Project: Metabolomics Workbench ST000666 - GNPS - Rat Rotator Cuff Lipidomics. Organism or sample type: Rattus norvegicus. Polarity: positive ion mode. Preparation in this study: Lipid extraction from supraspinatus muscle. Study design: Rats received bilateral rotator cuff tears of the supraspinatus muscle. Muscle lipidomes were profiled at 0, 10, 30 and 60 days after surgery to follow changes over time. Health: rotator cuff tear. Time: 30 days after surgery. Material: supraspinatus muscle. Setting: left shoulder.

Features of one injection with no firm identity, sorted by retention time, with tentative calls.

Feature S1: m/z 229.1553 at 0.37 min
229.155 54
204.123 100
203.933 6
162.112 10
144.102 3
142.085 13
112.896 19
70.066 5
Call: Composition C11H21N2O3+; not identified further. This scan alone may not settle the call. Some main peaks are unassigned, so the spectrum may be mixed.

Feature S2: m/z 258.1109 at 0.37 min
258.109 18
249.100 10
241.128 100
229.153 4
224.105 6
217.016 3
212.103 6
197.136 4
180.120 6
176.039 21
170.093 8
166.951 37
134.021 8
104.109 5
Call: Composition C8H21NO6P+; not identified further. This scan alone may not settle the call. Some main peaks are unassigned, so the spectrum may be mixed.

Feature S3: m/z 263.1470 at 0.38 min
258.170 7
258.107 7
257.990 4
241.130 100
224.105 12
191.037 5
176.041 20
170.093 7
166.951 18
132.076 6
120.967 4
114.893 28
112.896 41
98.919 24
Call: Composition C8H19N6O4+; not identified further. This scan alone may not settle the call. Some main peaks are unassigned, so the spectrum may be mixed.

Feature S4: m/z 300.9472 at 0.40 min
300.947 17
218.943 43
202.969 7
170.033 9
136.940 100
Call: Reads as inorganic or metal-containing ion.

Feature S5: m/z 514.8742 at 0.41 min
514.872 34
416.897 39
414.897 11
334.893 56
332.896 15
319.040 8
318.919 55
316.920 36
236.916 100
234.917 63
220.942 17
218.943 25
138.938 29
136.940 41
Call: Reads as inorganic or metal-containing ion.

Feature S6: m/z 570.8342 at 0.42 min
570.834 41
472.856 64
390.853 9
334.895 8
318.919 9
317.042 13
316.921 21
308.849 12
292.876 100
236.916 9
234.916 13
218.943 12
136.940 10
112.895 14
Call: Reads as inorganic or metal-containing ion.

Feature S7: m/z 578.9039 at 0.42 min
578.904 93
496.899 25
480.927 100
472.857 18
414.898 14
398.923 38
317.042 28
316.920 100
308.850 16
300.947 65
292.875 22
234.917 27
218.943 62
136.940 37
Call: Reads as inorganic or metal-containing ion.

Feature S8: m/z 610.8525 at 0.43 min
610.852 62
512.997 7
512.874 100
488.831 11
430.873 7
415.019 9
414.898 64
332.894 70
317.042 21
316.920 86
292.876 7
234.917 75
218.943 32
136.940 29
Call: Reads as inorganic or metal-containing ion.

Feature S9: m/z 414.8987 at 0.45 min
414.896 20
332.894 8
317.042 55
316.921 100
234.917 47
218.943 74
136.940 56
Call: Reads as inorganic or metal-containing ion.

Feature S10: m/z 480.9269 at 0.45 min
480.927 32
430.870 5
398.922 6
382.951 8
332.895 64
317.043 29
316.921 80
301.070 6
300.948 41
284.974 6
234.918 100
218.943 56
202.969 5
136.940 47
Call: Reads as inorganic or metal-containing ion.

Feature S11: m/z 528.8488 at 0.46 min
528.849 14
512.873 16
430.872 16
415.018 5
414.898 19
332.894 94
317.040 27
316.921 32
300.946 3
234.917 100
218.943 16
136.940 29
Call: Reads as inorganic or metal-containing ion.

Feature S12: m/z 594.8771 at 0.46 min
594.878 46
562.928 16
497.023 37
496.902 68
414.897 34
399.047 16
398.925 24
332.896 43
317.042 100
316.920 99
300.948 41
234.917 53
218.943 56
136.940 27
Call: Reads as inorganic or metal-containing ion.

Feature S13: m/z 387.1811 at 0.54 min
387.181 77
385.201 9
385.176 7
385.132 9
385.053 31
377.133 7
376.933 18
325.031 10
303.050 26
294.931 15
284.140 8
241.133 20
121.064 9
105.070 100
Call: [M+H]+ of C22H26O6; best candidate, uncertain: Cc1ccc(C2OC3COC(c4ccc(C)cc4)OC3C(C(O)CO)O2)cc1.

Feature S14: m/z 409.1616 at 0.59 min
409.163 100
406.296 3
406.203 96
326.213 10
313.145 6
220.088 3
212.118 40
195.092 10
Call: Best ion formula, uncertain: C22H26NaO6+. This ion alone may not settle the call.

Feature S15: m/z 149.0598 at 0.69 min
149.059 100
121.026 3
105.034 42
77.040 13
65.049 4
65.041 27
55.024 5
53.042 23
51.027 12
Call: [M+H-H2O]+ of C9H10O3; best candidate, uncertain: 2-Hydroxyethyl benzoate, O=C(OCCO)c1ccccc1.

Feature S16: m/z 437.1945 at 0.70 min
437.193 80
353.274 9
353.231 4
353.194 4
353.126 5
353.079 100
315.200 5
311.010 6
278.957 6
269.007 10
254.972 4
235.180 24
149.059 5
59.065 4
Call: Best ion formula, uncertain: C24H30NaO6+. This ion alone may not settle the call. Some main peaks are unassigned, so the spectrum may be mixed.

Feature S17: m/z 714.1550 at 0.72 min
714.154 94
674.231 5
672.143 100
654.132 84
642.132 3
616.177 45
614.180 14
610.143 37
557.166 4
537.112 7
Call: Losses from the precursor: C2H2O to 672.143, C2H4O2 to 654.132, H3PO4 to 616.177.

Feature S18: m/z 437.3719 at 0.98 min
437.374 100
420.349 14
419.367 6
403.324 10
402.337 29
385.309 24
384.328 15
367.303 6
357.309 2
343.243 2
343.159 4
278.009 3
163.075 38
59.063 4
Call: Formula candidates: C26H49N2O3+ (score 0.79, explains 49%). Under C26H49N2O3+: main product ions: 420.349 C26H46NO3+, 402.337 C26H44NO2+, 384.328 C26H42NO+, 163.075 C10H11O2+.

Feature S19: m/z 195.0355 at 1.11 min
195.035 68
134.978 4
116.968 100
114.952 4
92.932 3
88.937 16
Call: Reads as inorganic or metal-containing ion.

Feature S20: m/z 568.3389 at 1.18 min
568.340 75 C30H51NO7P+ (precursor)
544.341 67
526.327 3
184.074 100 C5H15NO4P+
Call: Tentatively the lipid LPC 22:6 (C30H50NO7P, [M+H]+).

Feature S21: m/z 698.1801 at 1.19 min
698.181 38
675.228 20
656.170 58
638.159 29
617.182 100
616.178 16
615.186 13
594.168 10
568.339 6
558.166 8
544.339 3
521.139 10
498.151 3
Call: Losses from the precursor: C2H2O to 656.170, C2H4O2 to 638.159.

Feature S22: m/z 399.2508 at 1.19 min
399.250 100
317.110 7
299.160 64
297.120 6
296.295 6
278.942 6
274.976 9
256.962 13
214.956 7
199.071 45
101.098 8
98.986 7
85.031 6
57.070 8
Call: Best ion formula, uncertain: C18H40O7P+. This scan alone may not settle the call.

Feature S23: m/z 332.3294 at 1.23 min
332.332 100 C23H42N+ (precursor)
314.096 7
219.113 4
212.238 24 C14H30N+ (C9H12 lost)
212.217 4
149.061 5
147.114 3
119.086 29 C9H11+
117.069 5 C9H9+
109.068 4
91.056 4
65.041 2
58.071 12
51.027 3
Call: [M]+ of C23H42N; a weak lead is dodecyl-[(4-ethylphenyl)methyl]-dimethylazanium, CCCCCCCCCCCC[N+](C)(C)Cc1ccc(CC)cc1 or something close to it. This scan alone may not settle the call.
Possible structures for C23H42N [M]+ (probability): dodecyl-[(4-ethylphenyl)methyl]-dimethylazanium, CCCCCCCCCCCC[N+](C)(C)Cc1ccc(CC)cc1: 57% | not listed: 43%

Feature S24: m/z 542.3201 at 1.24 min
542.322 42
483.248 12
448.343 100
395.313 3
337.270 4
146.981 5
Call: Best ion formula, uncertain: C26H50NNaO7P+. This scan alone may not settle the call.

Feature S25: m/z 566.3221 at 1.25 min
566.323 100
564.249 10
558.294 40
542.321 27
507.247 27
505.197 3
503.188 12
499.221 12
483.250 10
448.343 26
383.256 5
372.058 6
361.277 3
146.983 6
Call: Composition C28H50NNaO7P+; not identified further.

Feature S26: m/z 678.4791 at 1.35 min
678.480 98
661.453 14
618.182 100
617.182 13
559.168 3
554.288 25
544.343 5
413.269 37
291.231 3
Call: Best ion formula, uncertain: C35H68NO11+. Some main peaks are unassigned, so the spectrum may be mixed.

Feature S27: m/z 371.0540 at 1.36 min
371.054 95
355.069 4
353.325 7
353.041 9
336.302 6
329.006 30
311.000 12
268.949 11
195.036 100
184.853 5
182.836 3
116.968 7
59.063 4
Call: Best ion formula, uncertain: C22H11O6+. Possibly formed in the source.

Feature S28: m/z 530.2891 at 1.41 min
530.289 73 C26H45NO8P+ (precursor)
528.309 50
508.341 17
478.314 30
460.277 3
389.269 76 C24H37O4+ (C2H8NO4P lost)
387.289 100 C25H39O3+ (CH6NO5P lost)
337.274 8 C21H37O3+ (C5H8NO5P lost)
332.330 6 C23H42N+ (C3H3O8P lost)
269.225 5 C20H29+
203.179 4 C15H23+
157.049 3
103.039 4 C4H7O3+
Call: Best ion formula, uncertain: C26H45NO8P+. Likely class: Glycerophospholipids. This scan alone may not settle the call.

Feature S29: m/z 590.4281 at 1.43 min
590.426 100 C31H60NO9+ (precursor)
573.399 23 C31H57O9+ (NH3 lost)
558.295 16
542.319 4
499.221 3
483.254 2
447.255 4
389.267 2
335.259 2
291.231 6 C19H31O2+
247.205 3 C17H27O+
177.112 2
165.090 2
133.085 2
Call: Best ion formula, uncertain: C31H60NO9+. This scan alone may not settle the call.
Possible structures for C31H56O9 [M+NH4]+ (probability): CCCCCCCCCc1ccc(OCCOCCOCCOCCOCCOCCOCCOCCO)cc1: 28% | CCCCCCC(C)(C)c1ccc(OCCOCCOCCOCCOCCOCCOCCOCCO)cc1: 5% | CCCCC(CCCC)c1ccc(OCCOCCOCCOCCOCCOCCOCCOCCO)cc1: 3% | not listed: 64%
